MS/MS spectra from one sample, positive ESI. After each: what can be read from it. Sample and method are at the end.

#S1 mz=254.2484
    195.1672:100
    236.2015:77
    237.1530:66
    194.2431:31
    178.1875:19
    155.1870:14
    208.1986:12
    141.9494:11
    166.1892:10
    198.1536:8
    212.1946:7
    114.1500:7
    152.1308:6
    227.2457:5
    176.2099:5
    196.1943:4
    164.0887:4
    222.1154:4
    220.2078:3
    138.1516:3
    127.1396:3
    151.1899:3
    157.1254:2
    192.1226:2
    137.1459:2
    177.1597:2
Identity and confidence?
Best ion formula, uncertain: C16H32NO+. A better scan would help confirm this. Much of the strong signal is not assigned to this ion. RT = 5079 s

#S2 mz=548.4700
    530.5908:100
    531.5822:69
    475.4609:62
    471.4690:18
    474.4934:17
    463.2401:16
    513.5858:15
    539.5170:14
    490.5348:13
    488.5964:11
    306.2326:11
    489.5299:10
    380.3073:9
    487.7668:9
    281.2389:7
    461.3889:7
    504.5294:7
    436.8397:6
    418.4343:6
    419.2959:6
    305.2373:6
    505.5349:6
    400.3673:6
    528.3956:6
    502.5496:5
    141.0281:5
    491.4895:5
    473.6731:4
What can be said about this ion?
Best ion formula, uncertain: C34H62NO4+. A better scan would help confirm this. RT = 5113 s

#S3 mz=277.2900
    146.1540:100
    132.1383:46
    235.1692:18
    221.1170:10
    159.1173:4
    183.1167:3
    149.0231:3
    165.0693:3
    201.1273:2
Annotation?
No annotation. RT = 5077 s

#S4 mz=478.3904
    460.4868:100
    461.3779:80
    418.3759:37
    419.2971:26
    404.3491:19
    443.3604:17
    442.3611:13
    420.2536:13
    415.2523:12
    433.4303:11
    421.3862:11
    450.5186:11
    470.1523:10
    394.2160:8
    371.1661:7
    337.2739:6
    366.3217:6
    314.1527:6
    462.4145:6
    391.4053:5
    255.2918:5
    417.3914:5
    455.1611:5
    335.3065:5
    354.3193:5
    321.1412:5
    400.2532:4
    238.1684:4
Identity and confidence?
Best ion formula, uncertain: C29H52NO4+. A better scan would help confirm this. Much of the strong signal is not assigned to this ion. RT = 5144 s

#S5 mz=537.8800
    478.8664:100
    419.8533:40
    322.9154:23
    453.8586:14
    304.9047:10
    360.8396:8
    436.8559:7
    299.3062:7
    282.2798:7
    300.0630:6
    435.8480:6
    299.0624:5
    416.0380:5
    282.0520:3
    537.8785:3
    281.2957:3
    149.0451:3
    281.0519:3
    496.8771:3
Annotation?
Likely inorganic or metal-containing ion. RT = 5093 s

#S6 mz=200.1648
    158.1176:100 C8H16NO2+ (loss of C3H6)
    116.1071:83 C6H14NO+ (loss of C5H8O)
    200.1646:38 C11H22NO2+ (precursor)
    139.1231:29
    98.0966:16 C6H12N+ (loss of C5H10O2)
    140.1264:11
    140.1070:10 C8H14NO+ (loss of C3H8O)
    99.0806:3
    97.0763:2
    158.1522:2
Identity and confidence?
C11H22NO2+; most likely C11H21NO2 as [M+H]+. No structure assigned. RT = 5118 s

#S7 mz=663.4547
    495.2657:100 C30H40O4P+ (loss of C12H24)
    551.3287:74 C34H48O4P+ (loss of C8H16)
    607.3911:21 C38H56O4P+ (loss of C4H8)
    439.2036:13 C26H32O4P+
    663.4561:3 C42H64O4P+ (precursor)
Which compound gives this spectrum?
[M+H]+ of C42H63O4P; probably Tris(2,4-di-tert-butylphenyl)phosphate, CC(C)(C)c1ccc(OP(=O)(Oc2ccc(C(C)(C)C)cc2C(C)(C)C)Oc2ccc(C(C)(C)C)cc2C(C)(C)C)c(C(C)(C)C)c1 or a near isomer. Likely class: Organic phosphoric acids and derivatives. RT = 5124 s.
Candidates for C42H63O4P [M+H]+, with the chance of each: Tris(2,4-di-tert-butylphenyl)phosphate, CC(C)(C)c1ccc(OP(=O)(Oc2ccc(C(C)(C)C)cc2C(C)(C)C)Oc2ccc(C(C)(C)C)cc2C(C)(C)C)c(C(C)(C)C)c1, p=49% | tris(3,5-ditert-butylphenyl) phosphate, CC(C)(C)c1cc(OP(=O)(Oc2cc(C(C)(C)C)cc(C(C)(C)C)c2)Oc2cc(C(C)(C)C)cc(C(C)(C)C)c2)cc(C(C)(C)C)c1, p=4% | something else, p=47%

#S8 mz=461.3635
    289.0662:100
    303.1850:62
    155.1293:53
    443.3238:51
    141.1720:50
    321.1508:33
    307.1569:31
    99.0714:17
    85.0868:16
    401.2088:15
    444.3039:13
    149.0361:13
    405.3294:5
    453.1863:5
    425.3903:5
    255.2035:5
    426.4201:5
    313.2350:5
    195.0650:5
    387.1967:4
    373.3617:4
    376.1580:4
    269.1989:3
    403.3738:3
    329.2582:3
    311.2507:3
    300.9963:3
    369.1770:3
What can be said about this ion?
Ion formula C29H49O4+; adduct and structure open. A better scan would help confirm this. Much of the strong signal is not assigned to this ion. RT = 5091 s

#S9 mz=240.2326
    240.2322:100 C15H30NO+ (precursor)
    100.1122:12 C6H14N+ (loss of C9H16O)
    181.1700:10
    141.1274:1 C9H17O+ (loss of C6H13N)
    164.1434:1
    123.1170:1 C9H15+ (loss of C6H15NO)
    100.0762:1 C5H10NO+ (loss of C10H20)
Annotation?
Best ion formula, uncertain: C15H30NO+. RT = 5082 s

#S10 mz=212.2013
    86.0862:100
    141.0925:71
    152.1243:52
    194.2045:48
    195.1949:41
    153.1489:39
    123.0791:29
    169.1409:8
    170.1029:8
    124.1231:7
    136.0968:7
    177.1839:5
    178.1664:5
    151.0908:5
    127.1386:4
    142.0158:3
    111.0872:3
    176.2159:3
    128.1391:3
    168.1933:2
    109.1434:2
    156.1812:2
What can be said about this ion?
Best ion formula, uncertain: C13H26NO+. A better scan would help confirm this. Much of the strong signal is not assigned to this ion. RT = 5134 s

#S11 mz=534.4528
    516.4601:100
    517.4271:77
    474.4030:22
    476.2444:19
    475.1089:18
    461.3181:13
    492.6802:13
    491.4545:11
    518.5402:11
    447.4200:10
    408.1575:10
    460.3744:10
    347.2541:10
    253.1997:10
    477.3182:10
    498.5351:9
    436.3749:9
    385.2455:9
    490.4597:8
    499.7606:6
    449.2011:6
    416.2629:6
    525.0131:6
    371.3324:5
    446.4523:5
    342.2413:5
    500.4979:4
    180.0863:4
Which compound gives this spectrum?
Best ion formula, uncertain: C33H60NO4+. RT = 5107 s

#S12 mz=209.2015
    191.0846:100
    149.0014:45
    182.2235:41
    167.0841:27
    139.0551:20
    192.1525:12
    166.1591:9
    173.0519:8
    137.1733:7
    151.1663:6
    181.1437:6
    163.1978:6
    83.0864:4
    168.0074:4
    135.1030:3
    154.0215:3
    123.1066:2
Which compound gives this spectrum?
Ion formula C13H25N2+; adduct and structure open. A better scan would help confirm this. Much of the strong signal is not assigned to this ion. RT = 5081 s

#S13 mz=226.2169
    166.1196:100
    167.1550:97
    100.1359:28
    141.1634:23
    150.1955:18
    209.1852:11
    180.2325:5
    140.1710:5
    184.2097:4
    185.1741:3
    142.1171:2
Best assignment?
Best ion formula, uncertain: C14H28NO+. This ion alone may not settle the call. Much of the strong signal is not assigned to this ion. RT = 5118 s

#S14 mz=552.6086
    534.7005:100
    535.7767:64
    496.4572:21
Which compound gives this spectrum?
Best ion formula, uncertain: C37H78NO+. RT = 5143 s

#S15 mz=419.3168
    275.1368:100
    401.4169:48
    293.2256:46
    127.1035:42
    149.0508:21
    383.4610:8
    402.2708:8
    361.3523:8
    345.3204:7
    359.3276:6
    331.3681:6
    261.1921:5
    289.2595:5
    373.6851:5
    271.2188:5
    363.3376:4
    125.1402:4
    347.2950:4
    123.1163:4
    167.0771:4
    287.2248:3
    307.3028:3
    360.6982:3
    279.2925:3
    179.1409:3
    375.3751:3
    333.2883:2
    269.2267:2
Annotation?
Best ion formula, uncertain: C26H43O4+. A better scan would help confirm this. Much of the strong signal is not assigned to this ion. RT = 5102 s

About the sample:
Source: Homo sapiens
Acquired on: LTQ Orbitrap Velos
Preparation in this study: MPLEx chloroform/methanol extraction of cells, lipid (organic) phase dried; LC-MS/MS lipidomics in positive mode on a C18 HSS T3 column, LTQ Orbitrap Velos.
Material: primary lung fibroblasts
Method: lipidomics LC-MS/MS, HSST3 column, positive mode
Treatment: icMERS-CoV infection
Time: 24 h
Data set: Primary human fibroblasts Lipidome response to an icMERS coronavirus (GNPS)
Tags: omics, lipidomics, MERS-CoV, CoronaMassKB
